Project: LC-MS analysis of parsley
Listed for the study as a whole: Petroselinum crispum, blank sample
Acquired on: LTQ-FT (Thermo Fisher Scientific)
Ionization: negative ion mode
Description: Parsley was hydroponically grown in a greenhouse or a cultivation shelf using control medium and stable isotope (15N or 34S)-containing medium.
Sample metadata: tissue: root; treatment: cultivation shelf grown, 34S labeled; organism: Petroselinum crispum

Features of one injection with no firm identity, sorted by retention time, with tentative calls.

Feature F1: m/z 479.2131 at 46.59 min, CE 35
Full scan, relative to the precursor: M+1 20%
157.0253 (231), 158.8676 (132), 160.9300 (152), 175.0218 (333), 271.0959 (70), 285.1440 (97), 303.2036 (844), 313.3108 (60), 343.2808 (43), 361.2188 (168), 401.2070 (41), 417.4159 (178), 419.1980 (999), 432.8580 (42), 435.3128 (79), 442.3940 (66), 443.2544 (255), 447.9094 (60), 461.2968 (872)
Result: Composition C21H35O12-; not identified further. A better scan would help confirm this. Much of the strong signal is not assigned to this ion.

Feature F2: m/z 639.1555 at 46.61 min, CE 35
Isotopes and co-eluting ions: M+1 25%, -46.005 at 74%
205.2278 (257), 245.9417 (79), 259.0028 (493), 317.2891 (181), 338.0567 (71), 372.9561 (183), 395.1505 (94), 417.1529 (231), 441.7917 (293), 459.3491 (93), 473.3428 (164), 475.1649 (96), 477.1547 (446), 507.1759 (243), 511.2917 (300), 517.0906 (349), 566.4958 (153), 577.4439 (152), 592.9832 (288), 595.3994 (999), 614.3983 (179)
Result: Tentative composition C28H31O17-. This ion alone may not settle the call. Much of the strong signal is not assigned to this ion.

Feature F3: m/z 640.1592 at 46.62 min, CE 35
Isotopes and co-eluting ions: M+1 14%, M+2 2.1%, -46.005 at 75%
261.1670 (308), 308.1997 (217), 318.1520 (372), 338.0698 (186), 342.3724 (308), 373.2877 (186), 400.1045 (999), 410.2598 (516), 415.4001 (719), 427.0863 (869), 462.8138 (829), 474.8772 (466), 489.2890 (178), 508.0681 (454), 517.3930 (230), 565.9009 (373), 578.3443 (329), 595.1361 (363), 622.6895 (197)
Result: Tentative composition C28H31O17-. The selected precursor is its M+1 isotope peak.

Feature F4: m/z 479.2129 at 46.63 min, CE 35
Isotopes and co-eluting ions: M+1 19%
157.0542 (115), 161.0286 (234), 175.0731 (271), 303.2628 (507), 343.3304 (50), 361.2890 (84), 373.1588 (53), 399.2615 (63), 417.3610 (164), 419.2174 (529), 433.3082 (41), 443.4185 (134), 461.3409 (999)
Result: Composition C21H35O12-; not identified further. A better scan would help confirm this. Much of the strong signal is not assigned to this ion.

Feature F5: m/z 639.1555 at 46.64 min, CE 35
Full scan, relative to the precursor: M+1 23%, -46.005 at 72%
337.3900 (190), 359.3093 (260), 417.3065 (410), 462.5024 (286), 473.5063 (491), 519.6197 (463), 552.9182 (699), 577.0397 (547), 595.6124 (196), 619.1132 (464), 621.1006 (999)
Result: Tentative composition C28H31O17-. This ion alone may not settle the call. Much of the strong signal is not assigned to this ion.

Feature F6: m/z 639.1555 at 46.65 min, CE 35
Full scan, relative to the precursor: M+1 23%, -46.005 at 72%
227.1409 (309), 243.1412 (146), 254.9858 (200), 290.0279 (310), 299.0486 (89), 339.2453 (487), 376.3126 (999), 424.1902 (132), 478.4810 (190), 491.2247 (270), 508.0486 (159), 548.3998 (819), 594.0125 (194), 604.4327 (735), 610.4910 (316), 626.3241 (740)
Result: Tentative composition C28H31O17-. This ion alone may not settle the call. Much of the strong signal is not assigned to this ion.

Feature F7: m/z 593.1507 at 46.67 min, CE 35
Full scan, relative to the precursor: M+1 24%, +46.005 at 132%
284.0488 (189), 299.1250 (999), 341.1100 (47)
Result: Tentative composition C27H29O15-. A better scan would help confirm this. Much of the strong signal is not assigned to this ion.

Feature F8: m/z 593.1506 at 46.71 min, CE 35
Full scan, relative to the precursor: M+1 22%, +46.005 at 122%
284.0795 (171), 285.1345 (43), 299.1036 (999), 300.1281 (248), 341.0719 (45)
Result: Tentative composition C27H29O15-. This ion alone may not settle the call. Much of the strong signal is not assigned to this ion.

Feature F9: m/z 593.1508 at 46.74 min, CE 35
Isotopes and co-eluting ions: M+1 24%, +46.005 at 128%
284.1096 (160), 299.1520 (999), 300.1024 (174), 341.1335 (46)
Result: Tentative composition C27H29O15-. This ion alone may not settle the call.

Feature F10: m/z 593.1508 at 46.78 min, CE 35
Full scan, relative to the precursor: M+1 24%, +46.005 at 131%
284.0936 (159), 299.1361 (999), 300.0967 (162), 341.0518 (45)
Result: Tentative composition C27H29O15-. This ion alone may not settle the call.

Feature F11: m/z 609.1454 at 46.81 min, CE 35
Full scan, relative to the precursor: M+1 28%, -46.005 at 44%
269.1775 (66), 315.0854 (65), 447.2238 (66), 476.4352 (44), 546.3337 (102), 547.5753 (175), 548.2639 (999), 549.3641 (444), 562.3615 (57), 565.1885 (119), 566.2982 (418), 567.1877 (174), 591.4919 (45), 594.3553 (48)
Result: Tentative composition C27H29O16-. Much of the strong signal is not assigned to this ion.

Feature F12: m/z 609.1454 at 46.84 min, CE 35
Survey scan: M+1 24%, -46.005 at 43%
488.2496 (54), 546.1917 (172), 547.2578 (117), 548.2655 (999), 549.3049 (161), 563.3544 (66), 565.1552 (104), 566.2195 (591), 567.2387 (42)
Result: Composition C27H29O16-; not identified further. Much of the strong signal is not assigned to this ion.

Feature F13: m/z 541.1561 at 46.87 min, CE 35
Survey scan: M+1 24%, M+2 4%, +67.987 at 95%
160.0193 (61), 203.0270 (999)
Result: Tentative composition C24H29O14-. A better scan would help confirm this. Much of the strong signal is not assigned to this ion.

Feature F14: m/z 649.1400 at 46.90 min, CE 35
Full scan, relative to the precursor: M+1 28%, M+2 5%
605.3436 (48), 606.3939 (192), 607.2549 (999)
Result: Tentative composition C29H29O17-. A better scan would help confirm this. Much of the strong signal is not assigned to this ion.

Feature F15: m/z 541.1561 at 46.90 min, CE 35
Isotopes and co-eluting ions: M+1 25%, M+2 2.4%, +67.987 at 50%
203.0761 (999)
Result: Tentative composition C24H29O14-. A better scan would help confirm this. Much of the strong signal is not assigned to this ion.

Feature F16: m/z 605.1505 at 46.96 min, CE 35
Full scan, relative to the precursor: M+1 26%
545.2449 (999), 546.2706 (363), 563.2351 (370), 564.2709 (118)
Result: Composition C28H29O15-; not identified further. A better scan would help confirm this. Much of the strong signal is not assigned to this ion.

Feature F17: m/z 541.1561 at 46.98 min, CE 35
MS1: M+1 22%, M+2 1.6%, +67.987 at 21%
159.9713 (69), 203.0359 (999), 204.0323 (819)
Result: Tentative composition C24H29O14-. A better scan would help confirm this.
Peak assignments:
203.0359 = C11H7O4-

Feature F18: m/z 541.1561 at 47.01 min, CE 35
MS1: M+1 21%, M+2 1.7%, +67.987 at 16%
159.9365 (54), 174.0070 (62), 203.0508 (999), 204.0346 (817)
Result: Tentative composition C24H29O14-. A better scan would help confirm this.

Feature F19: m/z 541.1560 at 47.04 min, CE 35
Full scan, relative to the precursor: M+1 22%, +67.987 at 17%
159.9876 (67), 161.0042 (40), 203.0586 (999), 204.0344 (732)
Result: Tentative composition C24H29O14-. A better scan would help confirm this. Much of the strong signal is not assigned to this ion.

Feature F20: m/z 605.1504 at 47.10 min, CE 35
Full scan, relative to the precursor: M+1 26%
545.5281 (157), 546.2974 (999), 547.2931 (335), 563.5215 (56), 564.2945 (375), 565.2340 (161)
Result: Tentative composition C28H29O15-. Much of the strong signal is not assigned to this ion.

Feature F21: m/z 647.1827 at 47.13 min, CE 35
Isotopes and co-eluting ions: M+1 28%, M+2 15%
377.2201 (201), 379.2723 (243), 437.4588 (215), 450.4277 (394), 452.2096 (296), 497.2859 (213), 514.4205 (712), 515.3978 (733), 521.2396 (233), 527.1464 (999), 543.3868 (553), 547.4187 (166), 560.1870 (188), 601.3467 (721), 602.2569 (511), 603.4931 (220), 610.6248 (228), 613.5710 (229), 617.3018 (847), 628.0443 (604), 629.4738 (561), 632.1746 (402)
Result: Tentative composition C27H35O18-. Much of the strong signal is not assigned to this ion.

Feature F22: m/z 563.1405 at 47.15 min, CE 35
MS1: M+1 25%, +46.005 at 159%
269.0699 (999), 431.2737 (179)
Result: Tentative composition C26H27O14-. A better scan would help confirm this. Much of the strong signal is not assigned to this ion.
